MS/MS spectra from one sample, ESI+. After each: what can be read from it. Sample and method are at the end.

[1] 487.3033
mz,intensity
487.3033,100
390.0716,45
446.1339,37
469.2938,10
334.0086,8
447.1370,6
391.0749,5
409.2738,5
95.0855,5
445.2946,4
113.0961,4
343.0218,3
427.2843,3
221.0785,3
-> C27H44NaO6+; most likely C27H44O6 as [M+Na]+. No structure assigned. RT = 6.0 min

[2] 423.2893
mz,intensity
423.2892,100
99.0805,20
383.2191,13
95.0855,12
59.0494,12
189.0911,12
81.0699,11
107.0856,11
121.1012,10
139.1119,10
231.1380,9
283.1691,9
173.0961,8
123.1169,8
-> Ion formula probably C28H39O3+. RT = 6.2 min.
Peak formulas, by exact mass: 423.2892: precursor | 283.1691: C19H23O2+ | 231.1380: C15H19O2+ | 189.0911: C12H13O2+ | 173.0961: C12H13O+ | 139.1119: C9H15O+ | 123.1169: C9H15+ | 107.0856: C8H11+ | 99.0805: C6H11O+ | 95.0855: C7H11+ | 81.0699: C6H9+ | 59.0494: C3H7O+

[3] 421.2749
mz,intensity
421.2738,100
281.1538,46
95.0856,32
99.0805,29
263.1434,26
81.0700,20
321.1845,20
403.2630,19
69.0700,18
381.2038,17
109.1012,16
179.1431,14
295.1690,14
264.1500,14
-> Formula candidates: C28H37O3+ (score 0.78, explains 95%). Under C28H37O3+: fragment formulas: 403.2630 C28H35O2+, 321.1845 C22H25O2+, 295.1690 C20H23O2+, 281.1538 C19H21O2+, 263.1434 C19H19O+, 179.1431 C12H19O+, 109.1012 C8H13+, 99.0805 C6H11O+, 95.0856 C7H11+, 81.0700 C6H9+, 69.0700 C5H9+. RT = 6.0 min

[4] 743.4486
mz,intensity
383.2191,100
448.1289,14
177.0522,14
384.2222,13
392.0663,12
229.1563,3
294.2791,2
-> Ion formula probably C44H64NaO8+. RT = 6.0 min.
Peak formulas, by exact mass: 383.2191: C22H32NaO4+ | 177.0522: C8H10NaO3+

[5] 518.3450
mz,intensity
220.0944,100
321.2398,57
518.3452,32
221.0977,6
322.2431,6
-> Ion formula probably C28H49NNaO6+. RT = 6.1 min.
Peak formulas, by exact mass: 518.3452: precursor | 321.2398: C18H34NaO3+ | 220.0944: C10H15NNaO3+

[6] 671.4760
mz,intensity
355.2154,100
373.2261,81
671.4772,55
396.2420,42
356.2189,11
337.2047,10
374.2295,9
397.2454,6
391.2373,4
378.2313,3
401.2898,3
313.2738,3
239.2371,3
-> Formula candidates: C36H68N2O7P+ (score 0.23, explains 96%). RT = 6.2 min

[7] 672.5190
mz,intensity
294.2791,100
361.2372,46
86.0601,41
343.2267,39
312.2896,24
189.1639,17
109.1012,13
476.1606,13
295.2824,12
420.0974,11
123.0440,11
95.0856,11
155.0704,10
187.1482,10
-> Formula candidates: C41H70NO6+ (score 0.67, explains 87%). Under C41H70NO6+: assigned ions: 361.2372 C22H33O4+, 343.2267 C22H31O3+, 312.2896 C19H38NO2+, 294.2791 C19H36NO+, 189.1639 C14H21+, 187.1482 C14H19+, 155.0704 C8H11O3+, 123.0440 C7H7O2+, 109.1012 C8H13+, 95.0856 C7H11+. RT = 6.1 min

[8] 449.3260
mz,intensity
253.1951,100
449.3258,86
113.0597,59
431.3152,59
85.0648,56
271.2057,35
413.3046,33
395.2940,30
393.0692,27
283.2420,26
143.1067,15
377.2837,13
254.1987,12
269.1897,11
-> Ion formula probably C27H45O5+. RT = 6.1 min.
Peak formulas, by exact mass: 449.3258: precursor | 431.3152: C27H43O4+ | 413.3046: C27H41O3+ | 395.2940: C27H39O2+ | 377.2837: C27H37O+ | 283.2420: C21H31+ | 271.2057: C19H27O+ | 143.1067: C8H15O2+ | 113.0597: C6H9O2+ | 85.0648: C5H9O+

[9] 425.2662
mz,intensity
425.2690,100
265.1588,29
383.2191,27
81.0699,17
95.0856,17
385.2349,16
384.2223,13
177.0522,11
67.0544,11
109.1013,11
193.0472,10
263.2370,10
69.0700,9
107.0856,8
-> Mass differences fit C3H6 to 383.2191. Fragments with one fitting formula: 109.1013 C8H13+, 107.0856 C8H11+, 95.0856 C7H11+, 81.0699 C6H9+, 69.0700 C5H9+, 67.0544 C5H7+. Formula candidates: C22H37N2O6+ (score 0.10, explains 85%); C25H38NaO4+ (score 0.09, explains 86%). RT = 6.1 min

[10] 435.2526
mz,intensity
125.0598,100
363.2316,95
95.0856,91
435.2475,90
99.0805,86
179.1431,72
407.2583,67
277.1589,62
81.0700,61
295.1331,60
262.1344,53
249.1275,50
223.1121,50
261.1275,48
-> Mass differences fit CO to 407.2583. Formula candidates: C28H35O4+ (score 0.88, explains 100%); C20H39N2O6S+ (score 0.11, explains 96%). Under C28H35O4+: main product ions: 407.2583 C27H35O3+, 363.2316 C25H31O2+, 295.1331 C19H19O3+, 277.1589 C20H21O+, 261.1275 C19H17O+, 249.1275 C18H17O+, 223.1121 C16H15O+, 179.1431 C12H19O+, 125.0598 C7H9O2+, 99.0805 C6H11O+, 95.0856 C7H11+, 81.0700 C6H9+. RT = 6.2 min

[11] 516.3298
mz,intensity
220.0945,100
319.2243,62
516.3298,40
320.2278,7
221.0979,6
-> C28H47NNaO6+; most likely C28H47NO6 as [M+Na]+. No structure assigned. RT = 6.0 min.
Peak formulas, by exact mass: 516.3298: precursor | 319.2243: C18H32NaO3+ | 220.0945: C10H15NNaO3+

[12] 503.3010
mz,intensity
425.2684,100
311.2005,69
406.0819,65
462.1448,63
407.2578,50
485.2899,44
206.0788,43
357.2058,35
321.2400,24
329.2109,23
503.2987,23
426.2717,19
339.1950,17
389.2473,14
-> C29H43O7+; most likely C29H42O7 as [M+H]+. No structure assigned. RT = 5.9 min.
Chance of each structure for C29H42O7 [M+H]+: C=C1CCC2(OC1)OC1CC3C4CC=C5CC(OC(C)=O)C(O)C(O)C5(C)C4CC(O)C3(C)C1C2C, p=0.10 | other, p=0.90
Peak formulas, by exact mass: 503.2987: precursor | 485.2899: C29H41O6+ | 425.2684: C27H37O4+ | 407.2578: C27H35O3+ | 389.2473: C27H33O2+ | 357.2058: C22H29O4+ | 339.1950: C22H27O3+ | 329.2109: C21H29O3+ | 311.2005: C21H27O2+

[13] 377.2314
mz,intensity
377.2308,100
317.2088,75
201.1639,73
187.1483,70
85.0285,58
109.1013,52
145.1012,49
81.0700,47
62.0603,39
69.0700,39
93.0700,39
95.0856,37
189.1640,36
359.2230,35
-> Ion formula probably C20H34NaO5+. Another ion of the same compound would help confirm this. RT = 6.1 min.
Peak formulas, by exact mass: 377.2308: precursor | 317.2088: C18H30NaO3+ | 201.1639: C15H21+ | 189.1640: C14H21+ | 187.1483: C14H19+ | 145.1012: C11H13+ | 109.1013: C8H13+ | 95.0856: C7H11+ | 93.0700: C7H9+ | 85.0285: C4H5O2+ | 81.0700: C6H9+ | 69.0700: C5H9+

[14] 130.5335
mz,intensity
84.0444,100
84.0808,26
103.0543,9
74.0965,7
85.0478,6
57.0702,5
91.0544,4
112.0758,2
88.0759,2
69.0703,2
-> No confident match or formula. RT = 6.0 min

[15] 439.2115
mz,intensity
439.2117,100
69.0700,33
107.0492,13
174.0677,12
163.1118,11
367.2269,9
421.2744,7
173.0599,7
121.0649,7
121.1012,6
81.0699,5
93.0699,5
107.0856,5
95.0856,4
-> C26H31O6+; most likely C26H30O6 as [M+H]+. No structure assigned. RT = 6.0 min.
Chance of each structure for C26H30O6 [M+H]+: CCC(C)C=CC=CC=CC(=O)C=C(O)C1=C2CC3=C(COC(C)C3)C(=O)C2(C)OC1=O (in silico), p=0.10 | other, p=0.90
Peak formulas, by exact mass: 439.2117: precursor | 367.2269: C24H31O3+ | 174.0677: C11H10O2+• | 173.0599: C11H9O2+ | 163.1118: C11H15O+ | 121.0649: C8H9O+ | 107.0856: C8H11+ | 107.0492: C7H7O+ | 95.0856: C7H11+ | 93.0699: C7H9+ | 81.0699: C6H9+ | 69.0700: C5H9+

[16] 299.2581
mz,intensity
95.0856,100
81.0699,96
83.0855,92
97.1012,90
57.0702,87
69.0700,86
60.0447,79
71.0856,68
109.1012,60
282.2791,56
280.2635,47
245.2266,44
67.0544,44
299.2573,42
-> C18H35O3+; most likely C18H34O3 as [M+H]+. No structure assigned. Likely class: Fatty Acyls. RT = 6.0 min.
Chance of each structure for C18H34O3 [M+H]+: 9-Oxooctadecanoic acid, CCCCCCCCCC(=O)CCCCCCCC(=O)O, p=0.46 | 10-Oxooctadecanoic acid, CCCCCCCCC(=O)CCCCCCCCC(=O)O, p=0.05 | FA 18:1+1O, CCCCCCCCC1OC1CCCCCCCC(=O)O, p=0.04 | other, p=0.45
Peak formulas, by exact mass: 299.2573: precursor | 245.2266: C18H29+ | 109.1012: C8H13+ | 97.1012: C7H13+ | 95.0856: C7H11+ | 83.0855: C6H11+ | 81.0699: C6H9+ | 71.0856: C5H11+ | 69.0700: C5H9+ | 67.0544: C5H7+ | 57.0702: C4H9+

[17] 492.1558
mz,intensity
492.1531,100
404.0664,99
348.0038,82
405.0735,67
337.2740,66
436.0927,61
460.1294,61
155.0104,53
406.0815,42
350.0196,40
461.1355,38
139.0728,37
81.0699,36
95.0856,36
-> Mass differences fit CH4O to 460.1294, C4H8 to 436.0927. Fragments with one fitting formula: 95.0856 C7H11+, 81.0699 C6H9+. RT = 6.2 min

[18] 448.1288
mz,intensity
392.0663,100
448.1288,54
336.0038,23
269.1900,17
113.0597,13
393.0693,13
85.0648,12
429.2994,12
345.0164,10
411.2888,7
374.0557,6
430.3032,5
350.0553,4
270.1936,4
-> Reads as metal adduct ion. RT = 6.2 min

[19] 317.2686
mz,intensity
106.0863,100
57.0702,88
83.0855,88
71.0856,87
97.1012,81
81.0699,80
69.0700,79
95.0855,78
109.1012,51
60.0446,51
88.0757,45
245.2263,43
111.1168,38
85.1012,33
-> Fragments with one fitting formula: 111.1168 C8H15+, 109.1012 C8H13+, 106.0863 C4H12NO2+, 97.1012 C7H13+, 95.0855 C7H11+, 88.0757 C4H10NO+, 85.1012 C6H13+, 83.0855 C6H11+, 81.0699 C6H9+, 71.0856 C5H11+, 69.0700 C5H9+, 60.0446 C2H6NO+, 57.0702 C4H9+. RT = 6.1 min

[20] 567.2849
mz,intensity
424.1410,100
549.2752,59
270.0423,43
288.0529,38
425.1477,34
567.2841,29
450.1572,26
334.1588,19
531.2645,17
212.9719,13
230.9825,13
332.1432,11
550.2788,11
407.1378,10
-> Mass differences fit H2O to 549.2752, 2 H2O to 531.2645. Formula candidates: C27H43N4O7S+ (score 0.35, explains 96%). RT = 6.1 min

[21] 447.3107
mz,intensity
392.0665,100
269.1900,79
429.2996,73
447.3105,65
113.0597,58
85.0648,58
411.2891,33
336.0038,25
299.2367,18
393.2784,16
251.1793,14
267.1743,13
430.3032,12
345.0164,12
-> The ion is C27H43O5+. RT = 6.1 min.
Peak formulas, by exact mass: 447.3105: precursor | 429.2996: C27H41O4+ | 411.2891: C27H39O3+ | 393.2784: C27H37O2+ | 299.2367: C21H31O+ | 269.1900: C19H25O+ | 113.0597: C6H9O2+ | 85.0648: C5H9O+

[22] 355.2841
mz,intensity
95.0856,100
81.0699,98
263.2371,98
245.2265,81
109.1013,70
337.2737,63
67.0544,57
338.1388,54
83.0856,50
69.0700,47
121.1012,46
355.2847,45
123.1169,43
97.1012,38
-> C21H39O4+; most likely C21H38O4 as [M+H]+. No structure assigned. RT = 6.2 min.
Peak formulas, by exact mass: 355.2847: precursor | 337.2737: C21H37O3+ | 263.2371: C18H31O+ | 245.2265: C18H29+ | 123.1169: C9H15+ | 109.1013: C8H13+ | 97.1012: C7H13+ | 95.0856: C7H11+ | 83.0856: C6H11+ | 81.0699: C6H9+ | 69.0700: C5H9+ | 67.0544: C5H7+

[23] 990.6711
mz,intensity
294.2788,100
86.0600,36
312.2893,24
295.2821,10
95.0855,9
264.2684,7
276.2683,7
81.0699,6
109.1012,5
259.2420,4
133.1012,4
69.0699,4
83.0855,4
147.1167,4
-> Fragments with one fitting formula: 109.1012 C8H13+, 95.0855 C7H11+, 86.0600 C4H8NO+, 81.0699 C6H9+. RT = 6.1 min

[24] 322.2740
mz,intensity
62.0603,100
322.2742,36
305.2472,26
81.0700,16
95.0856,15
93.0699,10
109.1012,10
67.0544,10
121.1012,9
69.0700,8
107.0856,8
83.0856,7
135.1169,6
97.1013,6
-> A weak lead: NAE 18:3, C20H35NO2, [M+H]+. RT = 6.2 min.
Peak formulas, by exact mass: 322.2742: precursor | 305.2472: C20H33O2+ | 135.1169: C10H15+ | 109.1012: C8H13+ | 107.0856: C8H11+ | 97.1013: C7H13+ | 95.0856: C7H11+ | 93.0699: C7H9+ | 83.0856: C6H11+ | 81.0700: C6H9+ | 69.0700: C5H9+ | 67.0544: C5H7+ | 62.0603: C2H8NO+

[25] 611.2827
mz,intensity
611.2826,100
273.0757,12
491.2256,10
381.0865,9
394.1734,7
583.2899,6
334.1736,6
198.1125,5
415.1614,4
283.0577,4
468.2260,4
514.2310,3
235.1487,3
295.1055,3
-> Ion formula probably C33H40N4NaO6+. Another ion of the same compound would help confirm this. RT = 6.2 min.
Peak formulas, by exact mass: 611.2826: precursor | 583.2899: C32H40N4NaO5+ | 514.2310: C28H33N3NaO5+ | 491.2256: C25H32N4NaO5+ | 468.2260: C27H31N3NaO3+ | 394.1734: C20H25N3NaO4+ | 334.1736: C15H25N3NaO4+ | 295.1055: C15H16N2NaO3+ | 283.0577: C14H12NaO5+ | 235.1487: C18H19+ | 198.1125: C10H16NO3+

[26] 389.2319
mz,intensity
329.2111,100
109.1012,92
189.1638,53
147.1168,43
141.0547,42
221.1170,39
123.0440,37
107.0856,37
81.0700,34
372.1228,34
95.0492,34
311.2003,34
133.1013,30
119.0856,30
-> C23H33O5+; most likely C23H32O5 as [M+H]+. No structure assigned. RT = 6.2 min.
Chance of each structure for C23H32O5 [M+H]+: Tricycloalternarene b, CC(=O)OCC(C)=CCCC(C)C1=CCC2(C)OC3=C(CC12)C(=O)C(O)CC3, p=0.11 | CC(=O)OC(C)(C)C=CCC(C)C1=CCC2(C)OC3=C(CC12)C(=O)C(O)CC3 (in silico), p=0.04 | CC(=O)OCC(C)=CCCC(C)C1=CCC2(C)OC3=C(CC12)C(=O)CCC3O (in silico), p=0.04 | other, p=0.81
Peak formulas, by exact mass: 329.2111: C21H29O3+ | 311.2003: C21H27O2+ | 221.1170: C13H17O3+ | 189.1638: C14H21+ | 147.1168: C11H15+ | 141.0547: C7H9O3+ | 133.1013: C10H13+ | 123.0440: C7H7O2+ | 119.0856: C9H11+ | 109.1012: C8H13+ | 107.0856: C8H11+ | 95.0492: C6H7O+ | 81.0700: C6H9+

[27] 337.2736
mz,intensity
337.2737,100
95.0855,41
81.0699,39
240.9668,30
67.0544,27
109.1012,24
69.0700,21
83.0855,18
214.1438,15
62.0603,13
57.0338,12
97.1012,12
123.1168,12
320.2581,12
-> A weak lead: MG 18:2, C21H38O4, [M+H-H2O]+. RT = 6.0 min.
Peak formulas, by exact mass: 337.2737: precursor | 123.1168: C9H15+ | 109.1012: C8H13+ | 97.1012: C7H13+ | 95.0855: C7H11+ | 83.0855: C6H11+ | 81.0699: C6H9+ | 69.0700: C5H9+ | 67.0544: C5H7+ | 57.0338: C3H5O+

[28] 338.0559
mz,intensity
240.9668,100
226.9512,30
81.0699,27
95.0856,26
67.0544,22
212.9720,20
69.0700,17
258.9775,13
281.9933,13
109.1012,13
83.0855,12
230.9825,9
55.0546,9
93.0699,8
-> Reads as inorganic or metal-containing ion. This scan alone may not settle the call. RT = 6.2 min

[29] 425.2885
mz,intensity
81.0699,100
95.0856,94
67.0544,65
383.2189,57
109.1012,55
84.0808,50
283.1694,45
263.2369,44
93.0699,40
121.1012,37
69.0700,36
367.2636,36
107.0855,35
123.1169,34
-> Mass differences fit C6H10O5 to 263.2369. Fragments with one fitting formula: 123.1169 C9H15+, 109.1012 C8H13+, 107.0855 C8H11+, 95.0856 C7H11+, 93.0699 C7H9+, 84.0808 C5H10N+, 81.0699 C6H9+, 69.0700 C5H9+, 67.0544 C5H7+. Often a marker: 84.0808 (lysine or pipecolate immonium); isomers are possible. RT = 6.0 min

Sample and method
Sample origin: Alternaria
MS platform: Q Exactive
Method: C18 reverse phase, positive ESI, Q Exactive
Time: 3 weeks
Material: fungal culture extract
Extract: ethyl acetate
Project: Chemical and Genetic Fungal Diversity
